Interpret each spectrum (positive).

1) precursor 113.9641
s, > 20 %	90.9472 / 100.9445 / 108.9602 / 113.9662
Probably not a sample metabolite as such: iron adduct ion, FeC2H4NO+. Estimated probability 0.96. Retention time: 3.0 min.

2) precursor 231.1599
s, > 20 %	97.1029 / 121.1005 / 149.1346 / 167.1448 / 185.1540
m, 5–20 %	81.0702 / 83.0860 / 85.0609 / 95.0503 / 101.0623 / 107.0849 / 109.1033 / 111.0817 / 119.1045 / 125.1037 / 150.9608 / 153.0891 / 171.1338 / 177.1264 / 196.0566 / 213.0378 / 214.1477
Ion C12H23O4+, likely [M+H]+ of C12H22O4; structure open. Much of the strong signal is not assigned to this ion. Retention time: 3.1 min.

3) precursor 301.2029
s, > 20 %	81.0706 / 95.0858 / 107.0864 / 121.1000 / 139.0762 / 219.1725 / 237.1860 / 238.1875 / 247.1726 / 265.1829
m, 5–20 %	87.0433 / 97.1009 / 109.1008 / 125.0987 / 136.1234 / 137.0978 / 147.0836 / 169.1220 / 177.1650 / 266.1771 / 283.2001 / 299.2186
Tentative composition C16H29O5+. A better scan would help confirm this. Retention time: 3.1 min.

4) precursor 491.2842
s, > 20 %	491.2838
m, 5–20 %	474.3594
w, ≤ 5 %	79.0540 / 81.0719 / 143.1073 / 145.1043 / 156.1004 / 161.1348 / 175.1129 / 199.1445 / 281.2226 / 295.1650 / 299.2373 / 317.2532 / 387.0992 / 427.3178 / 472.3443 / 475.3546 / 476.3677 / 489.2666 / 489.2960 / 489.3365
Ion formula C22H44NaO10+; adduct and structure open. This ion alone may not settle the call. Retention time: 3.0 min.

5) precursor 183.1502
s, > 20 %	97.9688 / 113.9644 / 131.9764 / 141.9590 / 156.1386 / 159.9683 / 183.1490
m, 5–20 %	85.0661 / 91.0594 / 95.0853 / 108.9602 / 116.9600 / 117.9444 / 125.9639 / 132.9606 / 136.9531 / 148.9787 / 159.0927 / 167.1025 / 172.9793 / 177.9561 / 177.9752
Ion C10H19N2O+, likely [M+H]+ of C10H18N2O; structure open. Much of the strong signal is not assigned to this ion. Retention time: 3.1 min.

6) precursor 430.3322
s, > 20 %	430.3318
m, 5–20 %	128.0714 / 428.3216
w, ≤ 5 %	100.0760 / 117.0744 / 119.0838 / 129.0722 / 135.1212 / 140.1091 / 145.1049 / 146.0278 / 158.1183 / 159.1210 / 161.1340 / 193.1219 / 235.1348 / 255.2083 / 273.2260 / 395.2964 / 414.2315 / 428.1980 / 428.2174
Ion formula C27H44NO3+; adduct and structure open. Retention time: 3.0 min.

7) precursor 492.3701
s, > 20 %	474.3588 [C29H48NO4+ (loss of H2O)] / 475.3646
m, 5–20 %	128.0713 [C6H10NO2+] / 489.2675 / 492.3708 [C29H50NO5+ (precursor)]
w, ≤ 5 %	82.0653 / 89.0597 / 100.0772 / 107.0842 / 117.0734 / 121.1012 / 133.0868 / 145.1038 / 147.1184 / 156.1007 / 159.1176 / 161.1343 / 255.2098 / 299.2399 / 317.2511 / 476.3671 / 490.2714
Ion C29H50NO5+, likely [M+H]+ of C29H49NO5; structure open. Likely class: Steroids and steroid derivatives. Estimated probability 0.89. Retention time: 2.9 min.

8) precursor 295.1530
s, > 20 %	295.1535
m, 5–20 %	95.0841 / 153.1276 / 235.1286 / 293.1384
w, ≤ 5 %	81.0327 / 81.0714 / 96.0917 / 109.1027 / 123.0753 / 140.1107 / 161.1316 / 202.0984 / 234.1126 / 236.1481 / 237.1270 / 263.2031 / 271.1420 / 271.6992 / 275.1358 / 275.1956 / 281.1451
Tentative composition C14H24NaO5+. A better scan would help confirm this. Retention time: 3.1 min.

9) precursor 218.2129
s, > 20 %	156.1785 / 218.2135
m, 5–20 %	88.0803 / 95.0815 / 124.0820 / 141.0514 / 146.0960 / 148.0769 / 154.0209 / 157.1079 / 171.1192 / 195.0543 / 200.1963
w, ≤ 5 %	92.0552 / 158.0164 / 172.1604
Tentative composition C12H28NO2+. A better scan would help confirm this. Retention time: 2.8 min.

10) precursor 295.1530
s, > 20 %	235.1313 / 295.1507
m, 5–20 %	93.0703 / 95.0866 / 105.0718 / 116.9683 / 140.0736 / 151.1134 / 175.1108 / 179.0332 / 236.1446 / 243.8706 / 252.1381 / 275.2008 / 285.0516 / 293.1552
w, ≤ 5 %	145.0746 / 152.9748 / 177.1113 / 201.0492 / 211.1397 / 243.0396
Tentative composition C14H24NaO5+. A better scan would help confirm this. Retention time: 3.1 min.

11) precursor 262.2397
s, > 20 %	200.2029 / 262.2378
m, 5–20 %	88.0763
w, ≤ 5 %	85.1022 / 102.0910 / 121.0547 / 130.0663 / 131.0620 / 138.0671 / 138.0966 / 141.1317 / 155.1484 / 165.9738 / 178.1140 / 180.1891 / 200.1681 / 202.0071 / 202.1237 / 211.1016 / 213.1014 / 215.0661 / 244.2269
Tentative composition C14H32NO3+. A better scan would help confirm this. Retention time: 2.8 min.

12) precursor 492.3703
s, > 20 %	474.3597 [C29H48NO4+ (loss of H2O)] / 475.3615
m, 5–20 %	128.0707 [C6H10NO2+] / 472.3403 / 489.2687 / 490.2705 / 492.3657 [C29H50NO5+ (precursor)]
w, ≤ 5 %	89.0601 / 95.0878 / 131.0905 / 135.0823 / 135.1162 / 147.1178 / 161.1311 / 173.1326 / 185.1346 / 215.1286 / 281.2277 / 283.2453 / 299.2380 / 456.3456 / 476.3604
Ion C29H50NO5+, likely [M+H]+ of C29H49NO5; structure open. Likely class: Steroids and steroid derivatives. Estimated probability 0.87. Retention time: 2.9 min.

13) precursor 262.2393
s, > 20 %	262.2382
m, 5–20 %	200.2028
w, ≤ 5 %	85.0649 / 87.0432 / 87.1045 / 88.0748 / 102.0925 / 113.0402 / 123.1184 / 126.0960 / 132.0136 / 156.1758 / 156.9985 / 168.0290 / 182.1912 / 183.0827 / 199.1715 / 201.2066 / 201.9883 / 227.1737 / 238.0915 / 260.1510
Tentative composition C14H32NO3+. A better scan would help confirm this. Retention time: 2.8 min.

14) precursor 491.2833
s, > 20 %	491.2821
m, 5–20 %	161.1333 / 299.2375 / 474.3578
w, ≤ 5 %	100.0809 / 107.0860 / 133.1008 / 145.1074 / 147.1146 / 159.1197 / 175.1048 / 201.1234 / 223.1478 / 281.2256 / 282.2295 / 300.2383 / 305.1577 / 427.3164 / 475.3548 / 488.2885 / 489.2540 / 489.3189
Ion formula C22H44NaO10+; adduct and structure open. This ion alone may not settle the call. Retention time: 3.0 min.

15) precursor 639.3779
s, > 20 %	301.1539 [C14H23NO6+•] / 343.1687 / 344.1736 [C19H24N2O4+•] / 468.2523 / 469.2519 / 593.3335 [C33H45N4O6+ (loss of C2H6O)] / 594.3361 / 636.3675 / 639.3791 [C35H51N4O7+ (precursor)]
m, 5–20 %	164.0721 / 199.1333 [C11H19O3+] / 211.1231 [C14H15N2+] / 257.1316 / 269.1299 [C16H17N2O2+] / 270.1378 / 285.1598 [C17H21N2O2+] / 289.1544 [C16H21N2O3+] / 302.1582 / 321.1827 [C17H25N2O4+] / 329.1510 [C18H21N2O4+] / 345.1765 / 637.3593
Ion C35H51N4O7+, likely [M+H]+ of C35H50N4O7; structure open. A better scan would help confirm this. Estimated probability 0.87. Retention time: 2.9 min.

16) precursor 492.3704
s, > 20 %	474.3590 [C29H48NO4+ (loss of H2O)] / 475.3630
m, 5–20 %	128.0718 [C6H10NO2+] / 492.3674 [C29H50NO5+ (precursor)]
w, ≤ 5 %	89.0606 / 100.0768 / 133.0872 / 147.1196 / 156.1032 / 161.1346 / 185.1318 / 281.2298 / 299.2379 / 476.3671 / 489.2669 / 490.2723
Tentative composition C29H50NO5+. A better scan would help confirm this. Estimated probability 0.80. Retention time: 2.9 min.

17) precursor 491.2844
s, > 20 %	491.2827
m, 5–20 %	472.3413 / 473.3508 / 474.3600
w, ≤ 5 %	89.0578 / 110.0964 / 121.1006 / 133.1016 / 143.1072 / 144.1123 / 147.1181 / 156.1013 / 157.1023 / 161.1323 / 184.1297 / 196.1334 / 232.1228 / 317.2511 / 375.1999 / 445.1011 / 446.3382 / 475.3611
Ion formula C22H44NaO10+; adduct and structure open. This ion alone may not settle the call. Retention time: 3.0 min.

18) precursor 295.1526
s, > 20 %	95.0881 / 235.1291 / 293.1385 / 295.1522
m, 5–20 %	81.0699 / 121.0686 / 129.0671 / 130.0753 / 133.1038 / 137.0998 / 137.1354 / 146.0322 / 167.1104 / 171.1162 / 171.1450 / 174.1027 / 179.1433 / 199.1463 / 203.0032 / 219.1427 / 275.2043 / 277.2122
Ion formula C14H24NaO5+; adduct and structure open. A better scan would help confirm this. Retention time: 3.1 min.

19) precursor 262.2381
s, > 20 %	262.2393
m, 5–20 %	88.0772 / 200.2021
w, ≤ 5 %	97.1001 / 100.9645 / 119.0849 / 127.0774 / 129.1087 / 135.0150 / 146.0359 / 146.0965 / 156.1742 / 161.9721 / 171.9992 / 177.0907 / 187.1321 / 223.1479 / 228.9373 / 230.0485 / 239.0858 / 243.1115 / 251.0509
Tentative composition C14H32NO3+. Retention time: 2.8 min.

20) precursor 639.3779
s, > 20 %	199.1327 [C11H19O3+] / 344.1739 [C19H24N2O4+•] / 468.2495 [C26H34N3O5+] / 593.3340 [C33H45N4O6+ (loss of C2H6O)] / 594.3365
m, 5–20 %	210.1177 / 211.1255 / 225.1411 / 285.1585 / 301.1577 [C20H19N3+•] / 329.1516 [C18H21N2O4+] / 343.1638 [C16H25NO7+•] / 345.1770 / 466.2336 [C26H32N3O5+] / 469.2528 / 591.3178 [C33H43N4O6+ (loss of C2H8O)] / 595.3414 / 636.3652 / 637.3674 / 639.3728
w, ≤ 5 %	269.1325 [C21H17+] / 283.1481 [C22H19+]
Ion C35H51N4O7+, likely [M+H]+ of C35H50N4O7; structure open. Likely class: Tetrapyrroles and derivatives. Estimated probability 0.88. Retention time: 3.0 min.

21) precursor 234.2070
s, > 20 %	186.1855 [C11H24NO+ (loss of CH4O2)] / 234.2062 [C12H28NO3+ (precursor)]
m, 5–20 %	88.0771
w, ≤ 5 %	107.8431 / 110.0602 / 118.0913 / 119.9343 / 122.0824 [C4H12NO3+] / 137.0400 / 142.9790 / 162.0927 / 171.0776 / 172.1687 / 187.1909 / 194.1243 / 200.0495 / 203.1438 / 215.1887 / 216.1945
Tentative composition C12H28NO3+. The call may need more than this one scan. Estimated probability 0.84. Retention time: 2.8 min.
Chance of each structure for C12H27NO3 [M+H]+: 0.38 N,N-bis(2-hydroxyethyl)octan-1-amine oxide, CCCCCCCC[N+]([O-])(CCO)CCO; 0.03 CCCCC(CC)C[N+]([O-])(CCO)CCO (in silico); 0.59 none of these

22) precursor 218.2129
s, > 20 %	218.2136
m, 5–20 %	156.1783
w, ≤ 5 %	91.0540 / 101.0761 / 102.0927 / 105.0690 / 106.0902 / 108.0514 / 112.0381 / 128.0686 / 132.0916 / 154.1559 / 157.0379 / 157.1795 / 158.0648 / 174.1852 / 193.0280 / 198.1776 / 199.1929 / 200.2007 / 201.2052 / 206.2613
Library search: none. Formula: undetermined. Fragments with one fitting formula: 174.1852 C10H24NO+. Retention time: 2.8 min.

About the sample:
Organism: Homo sapiens
Instrument: maXis
Extract: 90% ethanol-water
Material: feces (swab extract)
Study: AMG Veg 500 09222016
Keywords: fecal, American Gut, plant eaters
Accession: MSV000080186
